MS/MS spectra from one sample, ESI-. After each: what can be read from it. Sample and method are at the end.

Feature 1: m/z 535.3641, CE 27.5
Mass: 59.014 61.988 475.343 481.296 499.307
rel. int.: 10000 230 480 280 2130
assignment: [C2H3O2-] - [C29H47O5- (loss of C2H4O2)] - -
Call: Best ion formula, uncertain: C31H51O7-.

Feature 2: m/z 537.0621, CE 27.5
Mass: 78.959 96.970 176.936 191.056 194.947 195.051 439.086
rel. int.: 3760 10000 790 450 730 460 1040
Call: Likely inorganic or metal-containing ion.

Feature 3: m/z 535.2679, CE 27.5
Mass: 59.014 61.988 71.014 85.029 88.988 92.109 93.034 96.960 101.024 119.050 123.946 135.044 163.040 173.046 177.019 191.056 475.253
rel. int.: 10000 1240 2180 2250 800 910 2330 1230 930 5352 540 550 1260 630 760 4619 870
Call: Low-mass fragments fit 173.046 C7H9O5-, 101.024 C4H5O3-, 93.034 C6H5O-, 85.029 C4H5O2-, 71.014 C3H3O2-, 59.014 C2H3O2-. Often a marker: 93.034 (phenolate); isomers are possible. Tentative formulas, best first: C24H43N2O9S- (score 0.43, explains 85%). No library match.

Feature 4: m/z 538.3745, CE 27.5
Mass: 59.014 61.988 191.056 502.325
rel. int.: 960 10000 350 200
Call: Low-mass fragments fit 59.014 C2H3O2-. Tentative formulas, best first: C30H52NO7- (score 0.63, explains 80%). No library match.

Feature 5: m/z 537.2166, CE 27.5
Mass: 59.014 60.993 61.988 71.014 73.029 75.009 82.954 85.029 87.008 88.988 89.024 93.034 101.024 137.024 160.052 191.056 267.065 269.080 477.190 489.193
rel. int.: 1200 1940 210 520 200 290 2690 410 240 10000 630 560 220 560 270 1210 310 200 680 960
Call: Low-mass fragments fit 93.034 C6H5O-, 89.024 C3H5O3-, 71.014 C3H3O2-, 59.014 C2H3O2-. No confident formula. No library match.

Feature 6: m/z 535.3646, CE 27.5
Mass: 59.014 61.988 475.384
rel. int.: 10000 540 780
assignment: [C2H3O2-] - -
Call: Best ion formula, uncertain: C31H51O7-.

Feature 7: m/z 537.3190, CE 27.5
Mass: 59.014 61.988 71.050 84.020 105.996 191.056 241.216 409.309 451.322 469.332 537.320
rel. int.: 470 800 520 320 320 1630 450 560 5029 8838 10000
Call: Low-mass fragments fit 71.050 C4H7O-, 59.014 C2H3O2-. No confident formula. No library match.

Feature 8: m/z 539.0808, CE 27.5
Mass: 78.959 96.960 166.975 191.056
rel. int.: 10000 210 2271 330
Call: Tentative formulas, best first: C24H25Cl2N2O6S- (score 0.10, explains 100%). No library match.

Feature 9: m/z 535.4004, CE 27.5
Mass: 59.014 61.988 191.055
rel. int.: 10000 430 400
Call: Low-mass fragments fit 59.014 C2H3O2-. Tentative formulas, best first: C32H55O6- (score 0.45, explains 81%). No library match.

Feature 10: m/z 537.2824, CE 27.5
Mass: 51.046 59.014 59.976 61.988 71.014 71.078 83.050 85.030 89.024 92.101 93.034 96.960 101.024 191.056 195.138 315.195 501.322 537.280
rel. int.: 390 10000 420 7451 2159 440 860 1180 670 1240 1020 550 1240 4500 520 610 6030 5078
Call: Low-mass fragments fit 101.024 C4H5O3-, 93.034 C6H5O-, 89.024 C3H5O3-, 85.030 C4H5O2-, 83.050 C5H7O-, 71.014 C3H3O2-, 59.014 C2H3O2-. No confident formula. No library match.

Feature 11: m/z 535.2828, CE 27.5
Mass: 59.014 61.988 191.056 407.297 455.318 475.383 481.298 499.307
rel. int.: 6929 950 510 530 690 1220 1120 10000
assignment: [C2H3O2-] - [C7H11O6-] - - - - [C30H43O6- (loss of HCl)]
Call: Likely formula C30H44O6 ([M+Cl]-, ion C30H44ClO6-).

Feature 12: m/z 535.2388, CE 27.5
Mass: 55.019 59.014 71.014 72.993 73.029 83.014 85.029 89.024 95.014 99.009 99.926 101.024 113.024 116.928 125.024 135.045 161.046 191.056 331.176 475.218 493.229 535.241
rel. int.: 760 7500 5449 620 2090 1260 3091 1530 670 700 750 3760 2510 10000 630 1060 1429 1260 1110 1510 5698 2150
assignment: [C3H3O-] [C2H3O2-] [C3H3O2-] [C2HO3-] [C3H5O2-] [C4H3O2-] [C4H5O2-] [C3H5O3-] [C5H3O2-] [C4H3O3-] - [C4H5O3-] [C5H5O3-] - [C6H5O3-] [C8H7O2-] [C6H9O5-] [C7H11O6-] [C16H27O7-] [C22H35O11- (loss of C2H4O2)] [C22H37O12- (loss of C2H2O)] [C24H39O13- precursor]
Call: Ion formula C24H39O13-; adduct and structure open.

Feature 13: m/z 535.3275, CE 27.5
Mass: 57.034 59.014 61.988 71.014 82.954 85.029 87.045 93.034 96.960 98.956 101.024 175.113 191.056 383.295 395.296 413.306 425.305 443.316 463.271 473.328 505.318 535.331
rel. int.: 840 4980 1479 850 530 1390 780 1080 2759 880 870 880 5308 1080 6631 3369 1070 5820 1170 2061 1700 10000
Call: Mass differences fit CH2O to 505.318. Tentative formulas, best first: C30H47O8- (score 0.55, explains 86%). Assuming C30H47O8-: fragment formulas: 505.318 C29H45O7-, 473.328 C29H45O5-, 463.271 C26H39O7-, 443.316 C28H43O4-, 425.305 C28H41O3-, 413.306 C27H41O3-, 395.296 C27H39O2-, 383.295 C26H39O2-, 191.056 C7H11O6-, 175.113 C12H15O-, 101.024 C4H5O3-, 93.034 C6H5O-, 87.045 C4H7O2-, 85.029 C4H5O2-, 71.014 C3H3O2-, 59.014 C2H3O2-, 57.034 C3H5O-. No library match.

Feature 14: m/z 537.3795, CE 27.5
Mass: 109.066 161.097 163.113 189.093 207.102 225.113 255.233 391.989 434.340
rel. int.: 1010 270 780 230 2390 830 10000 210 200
assignment: [C7H9O-] - [C11H15O-] - [C12H15O3-] [C12H17O4-] [C16H31O2-] - -
Call: Best ion formula, uncertain: C31H53O7-.

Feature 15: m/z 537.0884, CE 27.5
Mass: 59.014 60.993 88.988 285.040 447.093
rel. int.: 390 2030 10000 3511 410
assignment: - [CHO3-] [C2HO4-] [C15H9O6-] [C21H19O11- (loss of C2H2O4)]
Call: Best ion formula, uncertain: C23H21O15-.

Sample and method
Source given for the study: Nerium oleander
Acquired on: Q Exactive
Study: Reference metabolome of Nerium oleander, several tissues, redundant spectra removed
